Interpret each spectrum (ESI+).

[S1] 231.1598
101.0233=1000 [C4H5O3+]
157.0854=110 [C8H13O3+]
Interpretation: C12H23O4+; most likely C12H22O4 as [M+H]+. No structure assigned. This scan alone may not settle the call. (p = 0.88). It comes off at 297 s.
Structure candidates for C12H22O4 [M+H]+, most likely first: 43% Dibutyl succinate, CCCCOC(=O)CCC(=O)OCCCC; 7% Diisobutyl succinate, CC(C)COC(=O)CCC(=O)OCC(C)C; 6% 4-octoxy-4-oxobutanoic acid, CCCCCCCCOC(=O)CCC(=O)O; 44% none of these

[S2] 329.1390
77.0042=62
91.0529=47
105.0329=140 [C7H5O+]
119.0492=309 [C8H7O+]
149.0601=1000 [C9H9O2+]
150.0603=82
153.0880=44
163.0760=609 [C10H11O2+]
164.0800=159
179.0596=43
236.0952=40
239.0645=40
268.0038=43
327.2730=74
Interpretation: C19H21O5+; most likely C19H20O5 as [M+H]+. No structure assigned. This scan alone may not settle the call. (p = 0.73). It comes off at 300 s.

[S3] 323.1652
81.0718=76
91.0524=138
93.0677=90
95.0867=79 [C7H11+]
103.0546=114 [C8H7+]
107.0497=238 [C7H7O+]
117.0696=130 [C9H9+]
121.0622=88
131.0489=125 [C9H7O+]
133.0643=725 [C9H9O+]
135.0787=108
142.0761=84
145.0678=146
147.0795=93 [C10H11O+]
151.0763=524 [C9H11O2+]
155.0293=80
160.0521=106 [C10H8O2+•]
161.0582=407
173.0991=124
176.0842=1000 [C11H12O2+•]
177.0906=243 [C11H13O2+]
185.1048=101
189.0900=121 [C12H13O2+]
199.1114=85 [C14H15O+]
201.0858=88
215.1114=80
229.1242=132
230.1248=156
235.0775=74
253.1252=125
261.2218=76
269.1302=95
281.1159=138 [C18H17O3+]
308.1537=85
314.1634=74
323.1655=870 [precursor]
Interpretation: Tentative composition C21H23O3+. (p = 0.61). It comes off at 269 s.

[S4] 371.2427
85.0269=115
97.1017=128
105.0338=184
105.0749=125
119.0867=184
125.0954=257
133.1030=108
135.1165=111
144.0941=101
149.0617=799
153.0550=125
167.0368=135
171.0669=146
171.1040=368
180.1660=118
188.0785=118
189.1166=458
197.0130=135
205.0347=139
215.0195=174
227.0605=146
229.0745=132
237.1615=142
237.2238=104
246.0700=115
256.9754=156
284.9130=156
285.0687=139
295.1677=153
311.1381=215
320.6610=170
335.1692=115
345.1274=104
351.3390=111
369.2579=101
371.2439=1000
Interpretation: Tentative composition C20H35O6+. This scan alone may not settle the call. Much of the strong signal is not assigned to this ion. It comes off at 287 s.

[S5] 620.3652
97.0992=146
107.0838=203
109.0969=195
125.0966=374 [C8H13O+]
133.1068=140
139.0100=126
153.0968=135
157.0853=201 [C8H13O3+]
171.1050=217 [C12H13N+•]
208.9193=121
210.9193=126
211.0879=132
222.1425=157
227.1301=1000 [C15H17NO+•]
230.9989=135 [C4H7O11+]
239.1082=170 [C16H15O2+]
248.1618=239
267.9399=115
273.3374=118
277.1883=154
281.1065=118 [C17H15NO3+•]
308.1103=126
309.9498=173
320.1557=121 [C25H20+•]
336.9487=135
365.1370=253
397.2250=267 [C21H33O7+]
398.2324=212 [C21H34O7+•]
415.2351=849 [C21H35O8+]
416.2415=146 [C21H36O8+•]
417.2249=129
449.9840=126
567.3100=225
585.3222=305
586.3333=154 [C30H50O11+•]
617.3672=253
Interpretation: Tentative composition C30H54NO12+. (p = 0.58). It comes off at 266 s.

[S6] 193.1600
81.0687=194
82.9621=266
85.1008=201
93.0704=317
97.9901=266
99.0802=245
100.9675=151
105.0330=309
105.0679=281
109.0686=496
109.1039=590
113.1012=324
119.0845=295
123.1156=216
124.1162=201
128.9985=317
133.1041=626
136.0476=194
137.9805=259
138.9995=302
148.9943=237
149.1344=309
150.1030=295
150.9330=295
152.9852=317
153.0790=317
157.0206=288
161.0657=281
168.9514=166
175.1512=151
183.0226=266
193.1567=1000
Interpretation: Fragments with one fitting formula: 93.0704 C7H9+, 85.1008 C6H13+. It comes off at 301 s.

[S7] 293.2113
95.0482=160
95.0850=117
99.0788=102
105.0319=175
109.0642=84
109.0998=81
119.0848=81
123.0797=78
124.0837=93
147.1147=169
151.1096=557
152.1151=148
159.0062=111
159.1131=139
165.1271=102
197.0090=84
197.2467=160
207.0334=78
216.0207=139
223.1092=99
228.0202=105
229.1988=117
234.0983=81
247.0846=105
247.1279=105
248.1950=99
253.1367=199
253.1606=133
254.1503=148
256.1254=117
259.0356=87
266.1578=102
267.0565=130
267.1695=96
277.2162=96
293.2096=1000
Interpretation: The ion is C18H29O3+. This scan alone may not settle the call. Much of the strong signal is not assigned to this ion. It comes off at 293 s.

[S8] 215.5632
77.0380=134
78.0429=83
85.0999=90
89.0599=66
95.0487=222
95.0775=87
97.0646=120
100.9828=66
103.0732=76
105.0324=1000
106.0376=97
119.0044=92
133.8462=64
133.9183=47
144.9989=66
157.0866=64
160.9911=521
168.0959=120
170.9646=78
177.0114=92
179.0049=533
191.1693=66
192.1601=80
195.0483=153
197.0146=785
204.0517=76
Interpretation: Unassigned. It comes off at 283 s.

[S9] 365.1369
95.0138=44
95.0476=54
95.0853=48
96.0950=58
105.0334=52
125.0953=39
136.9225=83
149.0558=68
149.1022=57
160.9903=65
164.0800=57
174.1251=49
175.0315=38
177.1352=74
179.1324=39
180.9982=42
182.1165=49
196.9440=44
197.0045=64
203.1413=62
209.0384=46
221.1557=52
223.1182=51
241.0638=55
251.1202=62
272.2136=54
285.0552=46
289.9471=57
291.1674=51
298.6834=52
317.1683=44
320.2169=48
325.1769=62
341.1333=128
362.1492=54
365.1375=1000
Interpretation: Tentative composition C20H22NaO5+. This scan alone may not settle the call. It comes off at 290 s.

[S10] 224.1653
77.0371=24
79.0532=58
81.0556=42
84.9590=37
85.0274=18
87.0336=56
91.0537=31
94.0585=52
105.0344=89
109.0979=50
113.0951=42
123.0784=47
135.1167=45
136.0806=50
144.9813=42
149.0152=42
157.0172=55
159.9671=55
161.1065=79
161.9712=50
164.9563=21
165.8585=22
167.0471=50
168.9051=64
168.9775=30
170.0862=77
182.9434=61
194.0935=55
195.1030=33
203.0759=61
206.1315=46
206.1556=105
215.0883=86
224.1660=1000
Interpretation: Tentative composition C13H22NO2+. It comes off at 266 s.

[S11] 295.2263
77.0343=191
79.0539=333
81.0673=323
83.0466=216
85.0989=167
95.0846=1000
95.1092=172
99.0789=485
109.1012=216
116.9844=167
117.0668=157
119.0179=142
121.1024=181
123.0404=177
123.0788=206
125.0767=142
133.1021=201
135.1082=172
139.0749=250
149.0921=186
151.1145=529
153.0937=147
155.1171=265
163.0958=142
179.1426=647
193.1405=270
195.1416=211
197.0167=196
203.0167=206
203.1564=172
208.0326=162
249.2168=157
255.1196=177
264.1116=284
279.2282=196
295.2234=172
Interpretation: The ion is C18H31O3+. Much of the strong signal is not assigned to this ion. It comes off at 272 s.

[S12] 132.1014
86.0270=71
86.0963=1000 [C5H12N+]
89.9623=106
116.9736=84
120.0290=123
132.1020=432 [precursor]
Interpretation: C6H14NO2+; most likely C6H13NO2 as [M+H]+. No structure assigned. Class: Carboxylic acids and derivatives. (p = 0.86). It comes off at 268 s.
Structure candidates for C6H13NO2 [M+H]+, most likely first: 30% Isoleucine, CCC(C)C(N)C(=O)O; 4% Leucine, CC(C)CC(N)C(=O)O; 66% none of these

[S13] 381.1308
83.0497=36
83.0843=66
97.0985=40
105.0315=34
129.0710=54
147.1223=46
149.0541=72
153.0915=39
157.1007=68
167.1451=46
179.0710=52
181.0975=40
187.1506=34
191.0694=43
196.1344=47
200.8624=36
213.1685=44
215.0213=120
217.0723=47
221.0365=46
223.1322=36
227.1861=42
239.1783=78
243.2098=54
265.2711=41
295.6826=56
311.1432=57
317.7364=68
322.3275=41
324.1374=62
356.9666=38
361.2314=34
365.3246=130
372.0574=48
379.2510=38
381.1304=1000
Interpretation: Tentative composition C20H22NaO6+. This scan alone may not settle the call. It comes off at 284 s.

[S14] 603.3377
79.0558=53
81.0726=46
83.0852=76 [C6H11+]
97.1013=240 [C7H13+]
98.1034=40
107.0867=48 [C8H11+]
125.0948=263
126.0992=103
135.0809=45 [C9H11O+]
153.0904=165 [C9H13O2+]
171.1034=203
189.1146=161
227.1281=1000 [C12H19O4+]
228.1304=124
365.1392=67
397.2249=493 [C21H33O7+]
398.2272=103
415.2326=867 [C21H35O8+]
416.2391=252 [C21H36O8+•]
417.2383=46
549.3190=100
550.3066=42
567.3173=312 [C30H47O10+]
568.3208=61
585.3275=316 [C30H49O11+]
586.3338=64
Interpretation: Tentative composition C30H51O12+. It comes off at 266 s.

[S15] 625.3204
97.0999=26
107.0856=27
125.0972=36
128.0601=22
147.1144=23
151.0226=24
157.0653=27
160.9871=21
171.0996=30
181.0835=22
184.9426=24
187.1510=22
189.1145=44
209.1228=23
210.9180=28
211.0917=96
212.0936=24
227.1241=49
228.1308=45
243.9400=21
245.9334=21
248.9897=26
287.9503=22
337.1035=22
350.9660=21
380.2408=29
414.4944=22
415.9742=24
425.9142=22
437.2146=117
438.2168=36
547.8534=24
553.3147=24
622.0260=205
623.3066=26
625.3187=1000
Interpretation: Tentative composition C30H50NaO12+. This scan alone may not settle the call. It comes off at 265 s.

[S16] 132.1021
86.0968=1000 [C5H12N+]
87.0996=159
90.0126=79
92.9000=83
98.0170=66
105.0697=63
108.9141=46
114.9959=54
122.0176=49
132.1012=227 [precursor]
Interpretation: C6H14NO2+; most likely C6H13NO2 as [M+H]+. No structure assigned. Class: Carboxylic acids and derivatives. This scan alone may not settle the call. (p = 0.83). It comes off at 294 s.
Structure candidates for C6H13NO2 [M+H]+, most likely first: 25% Leucine, CC(C)CC(N)C(=O)O; 3% Isoleucine, CCC(C)C(N)C(=O)O; 72% none of these

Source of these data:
Species: Homo sapiens
Instrument: maXis
Recent antibiotic use: <1 month
Extract: ethanol extraction
Material: stool
Study: CMI - UVA Fecal Metabolomics 10.11.2018
Accession: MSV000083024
